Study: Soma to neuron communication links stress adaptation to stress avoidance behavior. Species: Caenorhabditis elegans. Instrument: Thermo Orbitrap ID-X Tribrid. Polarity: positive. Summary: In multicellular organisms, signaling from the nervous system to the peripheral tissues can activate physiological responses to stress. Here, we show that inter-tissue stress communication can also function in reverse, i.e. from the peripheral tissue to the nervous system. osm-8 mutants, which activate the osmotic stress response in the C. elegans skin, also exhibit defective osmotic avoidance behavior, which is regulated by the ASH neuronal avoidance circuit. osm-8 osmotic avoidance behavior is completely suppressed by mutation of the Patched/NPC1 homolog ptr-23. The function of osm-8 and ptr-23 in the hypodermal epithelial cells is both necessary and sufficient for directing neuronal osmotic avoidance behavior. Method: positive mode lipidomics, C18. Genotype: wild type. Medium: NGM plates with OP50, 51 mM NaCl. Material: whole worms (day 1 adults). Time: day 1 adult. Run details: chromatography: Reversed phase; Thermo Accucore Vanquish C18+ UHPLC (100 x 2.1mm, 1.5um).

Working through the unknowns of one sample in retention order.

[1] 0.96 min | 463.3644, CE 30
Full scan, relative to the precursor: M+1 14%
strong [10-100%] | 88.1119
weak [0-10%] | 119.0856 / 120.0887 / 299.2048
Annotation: Tentative formulas, best first: C26H47N4O3+ (score 0.77, explains 70%). The first would be C26H46N4O3 as [M+H]+. Assuming C26H47N4O3+: main product ions: 119.0856 C9H11+, 88.1119 C5H14N+.

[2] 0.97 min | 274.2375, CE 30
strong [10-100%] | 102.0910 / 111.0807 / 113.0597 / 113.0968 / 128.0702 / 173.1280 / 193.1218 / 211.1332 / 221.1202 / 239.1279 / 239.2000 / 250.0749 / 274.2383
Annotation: Fragments with one fitting formula: 102.0910 C5H12NO+. The spectrum may be mixed.

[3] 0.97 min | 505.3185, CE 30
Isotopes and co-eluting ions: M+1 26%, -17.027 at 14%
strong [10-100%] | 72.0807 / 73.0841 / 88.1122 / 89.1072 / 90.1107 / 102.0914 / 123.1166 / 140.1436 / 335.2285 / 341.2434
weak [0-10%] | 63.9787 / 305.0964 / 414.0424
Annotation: Fragments with one fitting formula: 123.1166 C9H15+, 102.0914 C5H12NO+, 89.1072 C4H13N2+, 88.1122 C5H14N+, 72.0807 C4H10N+. Tentative formulas, best first: C28H46N2O4P+ (score 0.18, explains 63%).

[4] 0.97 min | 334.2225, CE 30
strong [10-100%] | 57.0333 [C3H5O+] / 97.0646 [C6H9O+] / 98.0965 [C6H12N+] / 99.0435 [C5H7O2+] / 113.0597 [C6H9O2+] / 115.0756 [C6H11O2+] / 129.0913 [C7H13O2+] / 190.1584 [C13H20N+] / 261.9687
Annotation: Ion formula probably C16H32NO6+. The spectrum may be mixed.

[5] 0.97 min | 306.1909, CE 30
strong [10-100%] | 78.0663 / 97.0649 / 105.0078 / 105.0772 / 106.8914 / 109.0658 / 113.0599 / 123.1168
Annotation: Ion formula probably C14H28NO6+. Another ion of the same compound would help confirm this. The spectrum may be mixed.

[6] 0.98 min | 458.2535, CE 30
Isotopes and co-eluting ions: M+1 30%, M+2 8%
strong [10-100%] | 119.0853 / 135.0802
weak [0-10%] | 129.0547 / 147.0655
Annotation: Fragments with one fitting formula: 135.0802 C9H11O+, 119.0853 C9H11+.

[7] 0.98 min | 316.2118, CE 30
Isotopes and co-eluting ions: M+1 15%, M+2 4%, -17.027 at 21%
strong [10-100%] | 102.0911 [C5H12NO+] / 123.1167 [C9H15+] / 176.0921 [C7H14NO4+] / 184.1692 [C11H22NO+] / 216.1230 [C10H18NO4+] / 316.2101 [precursor]
weak [0-10%] | 60.0807 [C3H10N+] / 62.0601 [C2H8NO+] / 84.0809 [C5H10N+] / 85.0286 [C4H5O2+] / 111.0444 [C6H7O2+] / 111.0796 [C7H11O+] / 128.1072 [C7H14NO+] / 210.0740 / 234.1781 / 297.1817 / 299.1511
Annotation: [M+H]+ of C16H29NO5; a weak lead is COC(=O)CCC(=O)OCCN1C(C)(C)CC(O)CC1(C)C or something close to it.
Chance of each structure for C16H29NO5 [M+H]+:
- COC(=O)CCC(=O)OCCN1C(C)(C)CC(O)CC1(C)C: 0.33
- C=C(CC(=O)OC)OOCCN1C(C)(C)CC(O)CC1(C)C: 0.13
- CC1(C)CC(O)CC(C)(C)N1CCOC(=O)CCCC(=O)O (in silico): 0.04
- something else: 0.50

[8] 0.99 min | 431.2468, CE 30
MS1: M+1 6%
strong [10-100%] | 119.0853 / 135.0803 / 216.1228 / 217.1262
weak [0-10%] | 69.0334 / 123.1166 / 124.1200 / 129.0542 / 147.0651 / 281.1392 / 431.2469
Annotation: [M+H]+ of C21H35NO8, probably COC(=O)CCC(=O)OCCN1C(C)(C)CC(OC(=O)CCC(=O)OC)CC1(C)C. The selected precursor is its M+1 isotope peak.

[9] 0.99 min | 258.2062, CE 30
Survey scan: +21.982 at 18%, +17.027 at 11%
strong [10-100%] | 62.0601 [C2H8NO+] / 92.0171 / 100.1117 [C6H14N+] / 109.1021 / 111.0807 [C7H11O+] / 113.0597 [C6H9O2+] / 127.1117 [C8H15O+] / 143.1070 [C8H15O2+] / 154.1598 / 155.0883 / 155.1051 / 163.1490 / 187.8714 / 223.1695 [C14H23O2+] / 240.1970 / 258.2069 [precursor]
Annotation: Ion formula probably C14H28NO3+.

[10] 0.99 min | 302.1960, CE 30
strong [10-100%] | 101.0599 [C5H9O2+] / 113.0960 [C7H13O+] / 121.9021 / 123.1185 / 153.1279 [C10H17O+] / 203.0631 / 249.0362
Annotation: Ion formula probably C15H28NO5+. The spectrum may be mixed.

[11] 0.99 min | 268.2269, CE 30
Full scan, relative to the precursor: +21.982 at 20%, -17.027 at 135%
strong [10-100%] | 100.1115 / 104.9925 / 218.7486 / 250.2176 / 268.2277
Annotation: Ion formula probably C16H30NO2+.

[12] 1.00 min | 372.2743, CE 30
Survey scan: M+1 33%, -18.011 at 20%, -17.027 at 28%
strong [10-100%] | 85.0281 [C4H5O2+] / 88.1118 [C5H14N+] / 113.0956 [C7H13O+] / 123.1172 [C9H15+] / 272.1747 / 283.7368 / 372.2718 [precursor]
Annotation: Ion formula probably C20H38NO5+. A better scan would help confirm this.

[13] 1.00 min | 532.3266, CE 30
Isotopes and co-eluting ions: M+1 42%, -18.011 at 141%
strong [10-100%] | 100.1122 [C6H14N+] / 118.0864 [C5H12NO2+] / 118.1224 [C6H16NO+] / 119.0854 [C9H11+]
weak [0-10%] | 77.9366 / 117.1008 / 473.1279 / 488.9539 / 527.4645
Annotation: Ion formula probably C30H46NO7+. Another ion of the same compound would help confirm this.

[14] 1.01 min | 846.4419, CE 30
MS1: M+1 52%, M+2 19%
strong [10-100%] | 119.0853 [C9H11+] / 135.0802 [C9H11O+] / 415.2114 [C24H31O6+]
weak [0-10%] | 129.0542 / 147.0650 / 281.1388 [C15H21O5+]
Annotation: Ion formula probably C48H64NO12+. Another ion of the same compound would help confirm this.

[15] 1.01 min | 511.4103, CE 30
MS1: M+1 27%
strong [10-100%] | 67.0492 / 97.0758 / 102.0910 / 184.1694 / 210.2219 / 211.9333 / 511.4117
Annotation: Tentative formulas, best first: C29H55N2O5+ (score 0.56, explains 57%). Assuming C29H55N2O5+: fragment formulas: 210.2219 C14H28N+, 184.1694 C11H22NO+, 102.0910 C5H12NO+, 97.0758 C5H9N2+.

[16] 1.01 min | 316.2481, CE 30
strong [10-100%] | 102.0912 [C5H12NO+] / 123.1167 [C9H15+] / 176.0923 [C7H14NO4+] / 184.1696 [C11H22NO+] / 216.1232 [C10H18NO4+]
weak [0-10%] | 62.0599 [C2H8NO+] / 81.0705 [C6H9+] / 109.0648 [C7H9O+] / 111.0445 [C6H7O2+] / 113.0967 [C7H13O+] / 123.0814 / 125.0947 / 141.9441
Annotation: Ion formula probably C17H34NO4+. The spectrum may be mixed.
